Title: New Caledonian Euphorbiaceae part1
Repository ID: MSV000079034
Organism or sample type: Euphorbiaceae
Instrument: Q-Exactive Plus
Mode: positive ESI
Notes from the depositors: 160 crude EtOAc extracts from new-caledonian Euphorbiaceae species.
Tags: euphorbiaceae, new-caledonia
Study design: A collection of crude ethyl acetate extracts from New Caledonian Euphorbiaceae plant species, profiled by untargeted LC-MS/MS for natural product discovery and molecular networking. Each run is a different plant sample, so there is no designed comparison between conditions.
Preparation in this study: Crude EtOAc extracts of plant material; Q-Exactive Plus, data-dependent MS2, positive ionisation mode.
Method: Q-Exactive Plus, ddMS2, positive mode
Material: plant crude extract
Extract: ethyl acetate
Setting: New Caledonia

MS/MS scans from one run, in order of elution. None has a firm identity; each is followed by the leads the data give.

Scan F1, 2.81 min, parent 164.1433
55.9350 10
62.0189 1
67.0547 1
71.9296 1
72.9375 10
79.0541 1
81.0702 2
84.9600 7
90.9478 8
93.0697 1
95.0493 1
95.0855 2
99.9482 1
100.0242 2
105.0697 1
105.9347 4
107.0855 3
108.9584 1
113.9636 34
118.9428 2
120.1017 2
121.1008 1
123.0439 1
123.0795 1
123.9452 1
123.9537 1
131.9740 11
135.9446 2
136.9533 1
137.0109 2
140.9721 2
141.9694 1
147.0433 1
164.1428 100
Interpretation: Reads as inorganic or metal-containing ion. A better scan would help confirm this. Confidence 0.78.

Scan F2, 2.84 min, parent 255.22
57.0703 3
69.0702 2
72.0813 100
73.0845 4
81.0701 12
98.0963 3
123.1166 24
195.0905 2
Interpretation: Low-mass fragments fit 72.0813 C4H10N+.

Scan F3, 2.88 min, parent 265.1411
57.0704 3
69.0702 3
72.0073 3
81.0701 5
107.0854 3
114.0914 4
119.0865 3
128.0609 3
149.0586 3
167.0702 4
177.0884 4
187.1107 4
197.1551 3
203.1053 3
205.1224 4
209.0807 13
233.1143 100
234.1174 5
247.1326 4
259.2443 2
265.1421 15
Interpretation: Low-mass fragments fit 81.0701 C6H9+.

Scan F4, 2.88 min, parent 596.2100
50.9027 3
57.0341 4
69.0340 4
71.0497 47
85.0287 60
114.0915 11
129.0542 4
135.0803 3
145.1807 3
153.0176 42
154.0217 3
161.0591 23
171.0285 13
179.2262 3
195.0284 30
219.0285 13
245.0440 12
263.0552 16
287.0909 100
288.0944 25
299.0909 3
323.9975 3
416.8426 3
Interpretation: Low-mass fragments fit 114.0915 C6H12NO+, 85.0287 C4H5O2+, 71.0497 C4H7O+.

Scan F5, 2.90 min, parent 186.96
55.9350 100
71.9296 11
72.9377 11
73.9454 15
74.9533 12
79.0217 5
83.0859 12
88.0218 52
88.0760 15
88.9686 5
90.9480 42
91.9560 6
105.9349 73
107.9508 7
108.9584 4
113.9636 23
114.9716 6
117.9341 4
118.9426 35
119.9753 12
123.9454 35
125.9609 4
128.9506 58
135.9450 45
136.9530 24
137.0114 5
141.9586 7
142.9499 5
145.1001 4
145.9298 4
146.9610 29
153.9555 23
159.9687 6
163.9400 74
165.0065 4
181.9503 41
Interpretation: Reads as inorganic or metal-containing ion. Confidence 0.80.

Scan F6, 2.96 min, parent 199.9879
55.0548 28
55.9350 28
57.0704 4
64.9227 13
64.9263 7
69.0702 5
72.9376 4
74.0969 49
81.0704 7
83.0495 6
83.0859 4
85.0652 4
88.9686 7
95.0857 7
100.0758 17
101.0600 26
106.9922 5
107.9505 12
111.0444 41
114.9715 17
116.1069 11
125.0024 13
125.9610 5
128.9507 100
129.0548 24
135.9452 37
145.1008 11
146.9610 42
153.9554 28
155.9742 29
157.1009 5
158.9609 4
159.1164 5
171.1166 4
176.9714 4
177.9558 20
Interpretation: Probably not a sample metabolite as such: iron adduct ion, FeC5H8N2O3+. Confidence 0.96.

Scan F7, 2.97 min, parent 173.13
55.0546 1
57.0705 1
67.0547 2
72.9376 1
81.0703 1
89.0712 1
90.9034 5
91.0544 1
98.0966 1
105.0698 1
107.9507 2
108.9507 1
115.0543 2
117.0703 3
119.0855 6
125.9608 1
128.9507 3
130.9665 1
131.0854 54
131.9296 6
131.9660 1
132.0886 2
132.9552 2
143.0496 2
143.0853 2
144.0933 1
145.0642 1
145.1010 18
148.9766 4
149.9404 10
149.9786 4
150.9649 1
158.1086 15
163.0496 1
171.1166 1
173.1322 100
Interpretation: Not annotated.

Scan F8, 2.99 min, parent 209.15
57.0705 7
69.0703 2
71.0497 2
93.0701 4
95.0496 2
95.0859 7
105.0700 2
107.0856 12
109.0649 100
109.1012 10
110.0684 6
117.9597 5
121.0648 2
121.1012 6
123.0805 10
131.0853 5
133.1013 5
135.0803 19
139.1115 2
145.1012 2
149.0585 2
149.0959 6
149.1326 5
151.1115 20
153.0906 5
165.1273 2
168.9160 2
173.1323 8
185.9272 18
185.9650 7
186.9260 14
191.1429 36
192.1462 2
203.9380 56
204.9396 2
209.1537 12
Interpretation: Low-mass fragments fit 57.0705 C4H9+.

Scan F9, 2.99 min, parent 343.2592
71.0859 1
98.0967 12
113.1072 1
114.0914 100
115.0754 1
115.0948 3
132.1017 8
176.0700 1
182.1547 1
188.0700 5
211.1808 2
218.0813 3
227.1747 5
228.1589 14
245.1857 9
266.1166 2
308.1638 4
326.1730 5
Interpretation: Low-mass fragments fit 132.1017 C6H14NO2+, 114.0914 C6H12NO+, 98.0967 C6H12N+.

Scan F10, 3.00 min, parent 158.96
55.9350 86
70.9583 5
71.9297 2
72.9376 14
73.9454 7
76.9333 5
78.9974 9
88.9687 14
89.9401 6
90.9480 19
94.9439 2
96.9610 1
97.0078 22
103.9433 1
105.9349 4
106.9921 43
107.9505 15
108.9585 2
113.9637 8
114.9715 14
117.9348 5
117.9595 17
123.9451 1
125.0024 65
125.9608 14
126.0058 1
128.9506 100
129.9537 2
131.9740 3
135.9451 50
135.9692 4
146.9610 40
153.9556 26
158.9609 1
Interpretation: Reads as inorganic or metal-containing ion. Confidence 0.80.

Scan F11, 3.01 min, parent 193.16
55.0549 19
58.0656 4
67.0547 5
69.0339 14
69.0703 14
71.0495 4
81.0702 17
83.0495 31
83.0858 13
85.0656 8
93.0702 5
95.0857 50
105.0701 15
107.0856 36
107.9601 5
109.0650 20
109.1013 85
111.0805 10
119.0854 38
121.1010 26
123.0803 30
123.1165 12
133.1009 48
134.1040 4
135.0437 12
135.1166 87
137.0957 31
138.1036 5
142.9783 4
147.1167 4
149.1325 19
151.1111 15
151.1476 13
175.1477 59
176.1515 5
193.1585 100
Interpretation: Low-mass fragments fit 149.1325 C11H17+, 137.0957 C9H13O+, 123.1165 C9H15+, 123.0803 C8H11O+, 119.0854 C9H11+, 111.0805 C7H11O+, 109.1013 C8H13+, 109.0650 C7H9O+, 107.0856 C8H11+, 105.0701 C8H9+, 95.0857 C7H11+, 93.0702 C7H9+, 83.0858 C6H11+, 83.0495 C5H7O+, 81.0702 C6H9+, 69.0703 C5H9+, 69.0339 C4H5O+, 67.0547 C5H7+.

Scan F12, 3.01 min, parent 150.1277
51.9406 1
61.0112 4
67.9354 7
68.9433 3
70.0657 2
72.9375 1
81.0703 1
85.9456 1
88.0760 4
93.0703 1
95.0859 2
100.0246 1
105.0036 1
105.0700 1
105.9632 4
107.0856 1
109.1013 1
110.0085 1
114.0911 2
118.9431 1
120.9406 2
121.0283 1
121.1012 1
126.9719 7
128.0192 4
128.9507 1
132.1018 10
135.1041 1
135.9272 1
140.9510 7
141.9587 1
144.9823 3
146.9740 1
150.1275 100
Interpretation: Low-mass fragments fit 109.1013 C8H13+, 107.0856 C8H11+, 105.0700 C8H9+, 95.0859 C7H11+, 93.0703 C7H9+, 81.0703 C6H9+, 70.0657 C4H8N+. Often a marker: 70.0657 (proline immonium); isomers are possible.

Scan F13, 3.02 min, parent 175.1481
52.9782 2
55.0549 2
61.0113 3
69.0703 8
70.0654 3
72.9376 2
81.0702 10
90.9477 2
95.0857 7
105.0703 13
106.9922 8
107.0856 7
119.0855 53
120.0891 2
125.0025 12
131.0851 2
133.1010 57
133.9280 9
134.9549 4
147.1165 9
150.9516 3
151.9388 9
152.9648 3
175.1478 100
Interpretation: Low-mass fragments fit 147.1165 C11H15+, 119.0855 C9H11+, 107.0856 C8H11+, 105.0703 C8H9+, 95.0857 C7H11+, 81.0702 C6H9+, 69.0703 C5H9+.

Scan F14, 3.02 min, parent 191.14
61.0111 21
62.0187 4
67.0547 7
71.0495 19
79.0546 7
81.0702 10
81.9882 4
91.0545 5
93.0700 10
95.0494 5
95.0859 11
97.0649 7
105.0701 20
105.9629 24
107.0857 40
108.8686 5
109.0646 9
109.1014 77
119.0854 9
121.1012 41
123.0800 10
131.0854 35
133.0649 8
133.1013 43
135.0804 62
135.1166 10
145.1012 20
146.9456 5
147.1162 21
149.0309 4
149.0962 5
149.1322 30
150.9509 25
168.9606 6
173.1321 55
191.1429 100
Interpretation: Low-mass fragments fit 149.1322 C11H17+, 145.1012 C11H13+, 131.0854 C10H11+, 119.0854 C9H11+, 109.1014 C8H13+, 97.0649 C6H9O+, 95.0859 C7H11+, 81.0702 C6H9+, 71.0495 C4H7O+, 67.0547 C5H7+.

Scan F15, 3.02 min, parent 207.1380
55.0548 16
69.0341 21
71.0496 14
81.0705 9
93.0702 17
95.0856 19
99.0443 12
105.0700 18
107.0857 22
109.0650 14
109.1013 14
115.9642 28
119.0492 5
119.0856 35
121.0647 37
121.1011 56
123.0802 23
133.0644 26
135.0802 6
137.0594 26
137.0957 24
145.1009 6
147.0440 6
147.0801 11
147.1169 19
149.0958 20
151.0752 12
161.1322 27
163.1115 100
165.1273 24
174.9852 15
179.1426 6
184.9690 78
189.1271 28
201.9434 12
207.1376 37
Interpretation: Low-mass fragments fit 165.1273 C11H17O+, 163.1115 C11H15O+, 161.1322 C12H17+, 149.0958 C10H13O+, 147.1169 C11H15+, 145.1009 C11H13+, 135.0802 C9H11O+, 133.0644 C9H9O+, 123.0802 C8H11O+, 121.0647 C8H9O+, 119.0856 C9H11+, 109.1013 C8H13+, 109.0650 C7H9O+, 107.0857 C8H11+, 105.0700 C8H9+, 99.0443 C5H7O2+, 95.0856 C7H11+, 93.0702 C7H9+, 71.0496 C4H7O+, 55.0548 C4H7+.

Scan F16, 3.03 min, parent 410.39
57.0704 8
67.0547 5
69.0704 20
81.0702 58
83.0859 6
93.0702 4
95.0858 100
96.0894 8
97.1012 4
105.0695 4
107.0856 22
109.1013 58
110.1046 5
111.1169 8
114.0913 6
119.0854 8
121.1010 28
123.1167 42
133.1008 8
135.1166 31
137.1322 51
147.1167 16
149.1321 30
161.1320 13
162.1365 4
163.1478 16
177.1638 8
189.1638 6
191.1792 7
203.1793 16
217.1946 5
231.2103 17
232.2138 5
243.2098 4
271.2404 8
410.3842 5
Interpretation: Low-mass fragments fit 163.1478 C12H19+, 149.1321 C11H17+, 147.1167 C11H15+, 137.1322 C10H17+, 123.1167 C9H15+, 119.0854 C9H11+, 114.0913 C6H12NO+, 111.1169 C8H15+, 109.1013 C8H13+, 107.0856 C8H11+, 95.0858 C7H11+, 83.0859 C6H11+, 81.0702 C6H9+, 69.0704 C5H9+, 67.0547 C5H7+, 57.0704 C4H9+.
